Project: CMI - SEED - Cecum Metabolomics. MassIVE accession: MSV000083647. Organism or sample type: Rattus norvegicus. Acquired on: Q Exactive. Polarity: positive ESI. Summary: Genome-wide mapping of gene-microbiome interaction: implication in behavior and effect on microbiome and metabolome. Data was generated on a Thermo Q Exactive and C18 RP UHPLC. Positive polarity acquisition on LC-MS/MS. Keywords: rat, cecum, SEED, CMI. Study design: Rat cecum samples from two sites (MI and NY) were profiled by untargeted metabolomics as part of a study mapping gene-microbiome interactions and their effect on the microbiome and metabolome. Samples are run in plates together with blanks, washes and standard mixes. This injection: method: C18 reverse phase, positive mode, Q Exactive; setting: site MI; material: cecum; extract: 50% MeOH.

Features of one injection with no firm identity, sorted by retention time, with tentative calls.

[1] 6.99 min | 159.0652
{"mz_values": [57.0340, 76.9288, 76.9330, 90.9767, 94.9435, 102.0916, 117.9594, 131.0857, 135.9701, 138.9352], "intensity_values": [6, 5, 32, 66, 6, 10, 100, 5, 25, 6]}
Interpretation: Likely inorganic or metal-containing ion. Estimated probability 0.80.

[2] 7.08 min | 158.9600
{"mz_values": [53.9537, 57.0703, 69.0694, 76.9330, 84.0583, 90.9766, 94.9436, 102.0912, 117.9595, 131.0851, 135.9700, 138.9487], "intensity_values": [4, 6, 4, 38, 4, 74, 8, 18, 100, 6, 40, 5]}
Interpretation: Likely inorganic or metal-containing ion. Estimated probability 0.80.

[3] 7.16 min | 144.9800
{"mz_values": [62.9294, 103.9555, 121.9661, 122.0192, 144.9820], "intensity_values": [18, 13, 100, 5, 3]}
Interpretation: Likely inorganic or metal-containing ion. This scan alone may not settle the call. Estimated probability 0.78.

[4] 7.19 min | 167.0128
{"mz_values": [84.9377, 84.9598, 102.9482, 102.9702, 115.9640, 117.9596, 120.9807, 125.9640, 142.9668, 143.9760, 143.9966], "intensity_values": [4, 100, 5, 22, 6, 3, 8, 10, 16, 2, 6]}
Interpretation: Likely inorganic or metal-containing ion. Estimated probability 0.80.

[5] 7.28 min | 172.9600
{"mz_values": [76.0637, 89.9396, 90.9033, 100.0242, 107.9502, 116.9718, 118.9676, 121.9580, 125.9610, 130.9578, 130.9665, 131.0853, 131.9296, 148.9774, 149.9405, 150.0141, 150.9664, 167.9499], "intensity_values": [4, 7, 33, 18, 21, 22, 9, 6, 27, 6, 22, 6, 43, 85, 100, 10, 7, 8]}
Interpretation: Likely inorganic or metal-containing ion. Estimated probability 0.80.

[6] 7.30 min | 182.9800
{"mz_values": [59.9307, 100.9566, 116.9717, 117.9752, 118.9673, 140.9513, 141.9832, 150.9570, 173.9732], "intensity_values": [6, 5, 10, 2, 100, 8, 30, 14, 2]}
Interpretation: Likely inorganic or metal-containing ion. Estimated probability 0.80.

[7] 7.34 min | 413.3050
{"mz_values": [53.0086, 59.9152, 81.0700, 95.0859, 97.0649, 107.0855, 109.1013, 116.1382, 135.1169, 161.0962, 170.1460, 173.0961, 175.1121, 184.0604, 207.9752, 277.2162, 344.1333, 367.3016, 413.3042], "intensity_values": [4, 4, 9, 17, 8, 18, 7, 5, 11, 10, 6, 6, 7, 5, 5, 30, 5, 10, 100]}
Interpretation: Ion C27H41O3+, likely [M+H]+ of C27H40O3; structure open. Estimated probability 0.71.
Structure candidates, most likely first: CC(CCC1OC1(C)C)C1CCC2C3C4OC4C4=CC(=O)CCC4(C)C3CCC12C as [M+H]+ 0.22; Calcipotriol, C=C1C(=CC=C2CCCC3(C)C2CCC3C(C)C=CC(O)C2CC2)CC(O)CC1O as [M+H]+ 0.15; CC(CCC1OC1(C)C)C1CCC2C3CCC4=CC(=O)C5OC5C4(C)C3CCC12C as [M+H]+ 0.09; CC(CCC1OC1(C)C)C1CCC2C3C4OC4=C4CC(=O)CCC4(C)C3CCC12C as [M+H]+ 0.04; 3beta-hydroxycholest-5-en-7-one-26-oate, CC(CCCC(C)C1CCC2C3C(=O)C=C4CC(O)CCC4(C)C3CCC12C)C(=O)O as [M+H-H2O]+ 0.04; not listed 0.46
Peaks: 413.3042: C27H41O3+ (precursor); 277.2162: C18H29O2+ (C9H12O lost); 175.1121: C12H15O+; 173.0961: C12H13O+; 161.0962: C11H13O+; 135.1169: C10H15+; 109.1013: C8H13+; 107.0855: C8H11+; 97.0649: C6H9O+; 95.0859: C7H11+; 81.0700: C6H9+

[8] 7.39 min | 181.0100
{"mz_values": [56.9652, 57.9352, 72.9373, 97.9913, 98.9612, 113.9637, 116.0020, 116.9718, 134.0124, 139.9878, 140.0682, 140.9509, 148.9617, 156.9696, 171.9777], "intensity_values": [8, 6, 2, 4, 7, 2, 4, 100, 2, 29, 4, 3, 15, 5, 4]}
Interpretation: Likely inorganic or metal-containing ion. Estimated probability 0.80.

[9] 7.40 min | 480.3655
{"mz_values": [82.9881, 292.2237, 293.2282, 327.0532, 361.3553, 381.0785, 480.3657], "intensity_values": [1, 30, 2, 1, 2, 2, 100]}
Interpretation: Best ion formula, uncertain: C26H51NNaO5+. Estimated probability 0.72.
Peaks: 480.3657: C26H51NNaO5+ (precursor); 292.2237: C16H31NNaO2+ (C10H20O3 lost)

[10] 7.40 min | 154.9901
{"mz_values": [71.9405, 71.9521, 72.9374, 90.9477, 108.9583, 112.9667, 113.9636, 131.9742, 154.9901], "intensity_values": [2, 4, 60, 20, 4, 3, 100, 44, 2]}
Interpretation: Likely inorganic or metal-containing ion. Estimated probability 0.80.

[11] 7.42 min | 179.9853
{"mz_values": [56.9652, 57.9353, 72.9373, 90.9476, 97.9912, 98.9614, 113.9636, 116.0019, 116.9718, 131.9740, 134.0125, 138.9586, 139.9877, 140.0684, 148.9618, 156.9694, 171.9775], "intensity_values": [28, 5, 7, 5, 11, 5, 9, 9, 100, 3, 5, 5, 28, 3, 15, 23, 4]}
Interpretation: Likely inorganic or metal-containing ion. Estimated probability 0.80.

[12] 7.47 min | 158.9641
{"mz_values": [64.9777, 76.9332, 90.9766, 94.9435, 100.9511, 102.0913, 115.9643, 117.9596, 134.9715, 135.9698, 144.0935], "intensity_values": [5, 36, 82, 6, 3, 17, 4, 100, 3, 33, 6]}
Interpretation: Likely inorganic or metal-containing ion. Estimated probability 0.80.

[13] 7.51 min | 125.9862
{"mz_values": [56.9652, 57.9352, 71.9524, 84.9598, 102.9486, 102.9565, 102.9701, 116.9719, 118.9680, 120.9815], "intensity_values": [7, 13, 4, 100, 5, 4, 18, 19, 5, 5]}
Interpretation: Likely inorganic or metal-containing ion. Estimated probability 0.80.

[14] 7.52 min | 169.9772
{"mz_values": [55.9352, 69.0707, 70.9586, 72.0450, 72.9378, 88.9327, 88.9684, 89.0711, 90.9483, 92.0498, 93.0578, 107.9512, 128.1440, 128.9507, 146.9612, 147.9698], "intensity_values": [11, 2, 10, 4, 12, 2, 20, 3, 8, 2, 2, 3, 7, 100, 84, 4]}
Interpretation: Likely inorganic or metal-containing ion. Estimated probability 0.80.

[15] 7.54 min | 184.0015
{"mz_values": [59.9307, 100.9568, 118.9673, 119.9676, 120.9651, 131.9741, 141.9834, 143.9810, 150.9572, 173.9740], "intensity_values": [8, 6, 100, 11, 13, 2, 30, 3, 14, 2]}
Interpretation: Likely inorganic or metal-containing ion. Estimated probability 0.80.

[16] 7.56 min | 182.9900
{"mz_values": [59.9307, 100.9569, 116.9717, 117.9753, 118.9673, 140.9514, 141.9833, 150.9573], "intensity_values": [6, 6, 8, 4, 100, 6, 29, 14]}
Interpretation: Likely inorganic or metal-containing ion. Estimated probability 0.80.

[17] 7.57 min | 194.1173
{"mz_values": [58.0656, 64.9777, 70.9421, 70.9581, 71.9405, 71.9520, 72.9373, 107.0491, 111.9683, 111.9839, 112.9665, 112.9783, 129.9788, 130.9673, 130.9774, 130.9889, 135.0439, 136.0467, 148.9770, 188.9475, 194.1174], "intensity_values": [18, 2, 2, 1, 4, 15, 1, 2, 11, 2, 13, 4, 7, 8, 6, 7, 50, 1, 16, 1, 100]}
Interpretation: Ion C11H16NO2+, likely [M]+ of C11H16NO2; structure open.

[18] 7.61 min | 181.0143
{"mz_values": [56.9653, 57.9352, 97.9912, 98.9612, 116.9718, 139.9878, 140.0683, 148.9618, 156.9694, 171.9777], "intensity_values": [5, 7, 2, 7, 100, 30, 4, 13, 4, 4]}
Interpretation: Likely inorganic or metal-containing ion. Estimated probability 0.80.

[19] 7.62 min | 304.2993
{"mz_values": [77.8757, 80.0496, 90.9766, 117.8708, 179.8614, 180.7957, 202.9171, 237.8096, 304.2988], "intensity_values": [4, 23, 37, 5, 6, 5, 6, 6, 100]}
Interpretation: Best ion formula, uncertain: C21H38N+.

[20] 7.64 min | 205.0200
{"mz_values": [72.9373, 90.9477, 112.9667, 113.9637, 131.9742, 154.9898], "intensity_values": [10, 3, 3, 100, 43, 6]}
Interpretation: Likely inorganic or metal-containing ion. Estimated probability 0.80.

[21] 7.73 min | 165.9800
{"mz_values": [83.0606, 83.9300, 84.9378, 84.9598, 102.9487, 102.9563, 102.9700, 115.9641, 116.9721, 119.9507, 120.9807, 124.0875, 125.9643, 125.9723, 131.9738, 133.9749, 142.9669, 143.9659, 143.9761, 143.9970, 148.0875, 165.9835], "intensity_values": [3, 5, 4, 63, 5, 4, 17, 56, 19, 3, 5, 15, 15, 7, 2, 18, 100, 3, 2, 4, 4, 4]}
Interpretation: Likely inorganic or metal-containing ion. Estimated probability 0.80.

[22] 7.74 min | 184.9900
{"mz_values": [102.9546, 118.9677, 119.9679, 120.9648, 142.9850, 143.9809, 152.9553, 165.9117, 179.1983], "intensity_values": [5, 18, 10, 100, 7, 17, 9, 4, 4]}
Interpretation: Likely inorganic or metal-containing ion. Estimated probability 0.80.
